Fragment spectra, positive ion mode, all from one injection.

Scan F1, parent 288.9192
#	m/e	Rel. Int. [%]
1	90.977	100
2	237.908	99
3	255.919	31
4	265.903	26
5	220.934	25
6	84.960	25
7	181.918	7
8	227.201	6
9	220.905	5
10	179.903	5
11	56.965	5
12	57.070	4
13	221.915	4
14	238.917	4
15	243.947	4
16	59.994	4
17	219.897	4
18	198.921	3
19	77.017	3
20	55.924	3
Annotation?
Reads as inorganic or metal-containing ion. Eluted at 7.7 min.

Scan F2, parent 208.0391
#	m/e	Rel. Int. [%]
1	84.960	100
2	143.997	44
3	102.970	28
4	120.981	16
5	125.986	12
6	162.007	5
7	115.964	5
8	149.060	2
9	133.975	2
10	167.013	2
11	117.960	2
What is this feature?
Reads as calcium adduct ion (CaC7H10N3O2+). Eluted at 7.6 min.

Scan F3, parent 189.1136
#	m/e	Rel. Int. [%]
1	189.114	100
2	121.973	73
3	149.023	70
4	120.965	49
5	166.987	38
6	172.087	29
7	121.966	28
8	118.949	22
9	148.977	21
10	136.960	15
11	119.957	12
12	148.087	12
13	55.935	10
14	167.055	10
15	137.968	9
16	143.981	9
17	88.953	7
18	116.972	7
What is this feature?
Reads as inorganic or metal-containing ion. Eluted at 7.6 min.

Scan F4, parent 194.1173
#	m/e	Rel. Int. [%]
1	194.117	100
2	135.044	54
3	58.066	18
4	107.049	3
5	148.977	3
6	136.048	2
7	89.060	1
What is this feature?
Ion C11H16NO2+, likely [M]+ of C11H16NO2; structure open. Eluted at 7.7 min.
Candidates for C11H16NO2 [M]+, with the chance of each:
  (4-carboxyphenyl)methyl-trimethylazanium, C[N+](C)(C)Cc1ccc(C(=O)O)cc1 0.56
  (3-carboxyphenyl)methyl-trimethylazanium, C[N+](C)(C)Cc1cccc(C(=O)O)c1 0.06
  something else 0.38
Fragment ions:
  58.066 C3H8N+
  107.049 C7H7O+ (C4H9NO lost)
  135.044 C8H7O2+ (C3H9N lost)
  194.117 C11H16NO2+ precursor

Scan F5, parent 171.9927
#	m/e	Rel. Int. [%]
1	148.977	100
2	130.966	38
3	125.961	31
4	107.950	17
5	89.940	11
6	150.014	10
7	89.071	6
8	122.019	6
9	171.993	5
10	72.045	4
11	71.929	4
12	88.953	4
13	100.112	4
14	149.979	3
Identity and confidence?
Reads as inorganic or metal-containing ion. Eluted at 7.7 min.

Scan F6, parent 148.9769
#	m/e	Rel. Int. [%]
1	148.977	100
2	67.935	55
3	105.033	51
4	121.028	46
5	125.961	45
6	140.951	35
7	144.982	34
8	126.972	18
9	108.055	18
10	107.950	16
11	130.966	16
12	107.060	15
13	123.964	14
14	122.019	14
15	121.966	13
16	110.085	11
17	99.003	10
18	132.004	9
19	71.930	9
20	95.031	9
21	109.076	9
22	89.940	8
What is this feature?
Reads as inorganic or metal-containing ion. Eluted at 7.7 min.

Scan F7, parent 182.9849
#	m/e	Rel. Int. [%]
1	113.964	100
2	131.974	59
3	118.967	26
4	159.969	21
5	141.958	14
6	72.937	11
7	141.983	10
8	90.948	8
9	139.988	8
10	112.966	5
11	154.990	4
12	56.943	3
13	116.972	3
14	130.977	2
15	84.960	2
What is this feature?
Reads as inorganic or metal-containing ion. Eluted at 7.7 min.

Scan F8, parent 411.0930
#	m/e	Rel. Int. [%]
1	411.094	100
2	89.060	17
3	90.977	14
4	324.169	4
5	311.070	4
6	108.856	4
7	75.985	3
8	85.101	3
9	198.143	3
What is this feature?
Not annotated. Eluted at 7.6 min.

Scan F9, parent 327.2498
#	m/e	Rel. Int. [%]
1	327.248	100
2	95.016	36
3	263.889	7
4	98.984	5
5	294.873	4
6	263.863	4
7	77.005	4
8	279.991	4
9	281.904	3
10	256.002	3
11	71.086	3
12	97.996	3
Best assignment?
Composition C17H36NaO4+; not identified further. Another ion of the same compound would help confirm this. Eluted at 7.6 min.

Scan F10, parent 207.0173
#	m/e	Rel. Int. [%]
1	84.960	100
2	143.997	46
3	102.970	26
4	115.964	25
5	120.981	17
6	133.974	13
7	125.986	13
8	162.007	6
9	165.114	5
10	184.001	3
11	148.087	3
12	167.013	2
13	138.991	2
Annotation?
Reads as inorganic or metal-containing ion. Eluted at 7.6 min.

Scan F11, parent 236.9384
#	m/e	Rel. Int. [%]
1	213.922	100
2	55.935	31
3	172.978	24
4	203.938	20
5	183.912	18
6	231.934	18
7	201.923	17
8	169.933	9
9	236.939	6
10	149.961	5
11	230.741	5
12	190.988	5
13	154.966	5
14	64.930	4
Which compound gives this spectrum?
Reads as inorganic or metal-containing ion. Eluted at 7.7 min.

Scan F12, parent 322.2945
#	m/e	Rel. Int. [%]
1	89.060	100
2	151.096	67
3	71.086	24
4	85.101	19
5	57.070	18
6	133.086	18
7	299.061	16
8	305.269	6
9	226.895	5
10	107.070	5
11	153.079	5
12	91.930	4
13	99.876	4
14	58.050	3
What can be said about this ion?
Likely 2-[2-(2-undecoxyethoxy)ethoxy]ethanol, CCCCCCCCCCCOCCOCCOCCO or a close isomer (C17H36O4, [M+NH4]+). Class: Organooxygen compounds. Eluted at 7.6 min.
Candidates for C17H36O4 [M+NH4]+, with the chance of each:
  2-[2-(2-undecoxyethoxy)ethoxy]ethanol, CCCCCCCCCCCOCCOCCOCCO 0.72
  something else 0.28
Fragment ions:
  57.070 C4H9+
  71.086 C5H11+
  85.101 C6H13+
  107.070 C4H11O3+
  151.096 C6H15O4+
  305.269 C17H37O4+ (NH3 lost)

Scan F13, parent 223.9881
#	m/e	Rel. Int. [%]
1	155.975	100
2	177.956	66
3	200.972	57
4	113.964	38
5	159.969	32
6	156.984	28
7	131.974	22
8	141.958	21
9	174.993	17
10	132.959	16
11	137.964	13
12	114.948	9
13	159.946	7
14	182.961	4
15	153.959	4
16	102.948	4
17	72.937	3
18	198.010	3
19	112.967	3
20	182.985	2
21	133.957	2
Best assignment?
Reads as inorganic or metal-containing ion. Eluted at 7.7 min.

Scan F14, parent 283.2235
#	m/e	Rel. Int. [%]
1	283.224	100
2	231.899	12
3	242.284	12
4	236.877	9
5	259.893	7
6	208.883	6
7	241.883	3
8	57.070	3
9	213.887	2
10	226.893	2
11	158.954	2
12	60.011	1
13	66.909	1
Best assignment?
Ion formula probably C15H32NaO3+. Another ion of the same compound would help confirm this. Eluted at 7.6 min.

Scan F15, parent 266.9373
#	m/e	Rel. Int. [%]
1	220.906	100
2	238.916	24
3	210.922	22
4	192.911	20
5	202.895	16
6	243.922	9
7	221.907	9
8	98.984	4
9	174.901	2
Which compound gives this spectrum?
Reads as inorganic or metal-containing ion. Eluted at 7.7 min.

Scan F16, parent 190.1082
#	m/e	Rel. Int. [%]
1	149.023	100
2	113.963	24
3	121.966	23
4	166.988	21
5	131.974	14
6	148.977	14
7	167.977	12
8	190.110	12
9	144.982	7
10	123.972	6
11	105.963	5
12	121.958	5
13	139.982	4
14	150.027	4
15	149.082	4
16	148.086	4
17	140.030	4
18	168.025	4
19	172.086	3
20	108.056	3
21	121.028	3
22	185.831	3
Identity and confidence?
Ion formula probably C9H12N5+. This spectrum alone may not be enough to confirm it. Much of the strong signal is not assigned to this ion. Eluted at 7.6 min.

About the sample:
Instrument: Q Exactive
Study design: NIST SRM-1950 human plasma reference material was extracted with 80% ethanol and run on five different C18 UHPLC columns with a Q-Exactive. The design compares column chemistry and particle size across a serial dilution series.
Method: Kinetex 1.3 um C18
Run type: blank
Title: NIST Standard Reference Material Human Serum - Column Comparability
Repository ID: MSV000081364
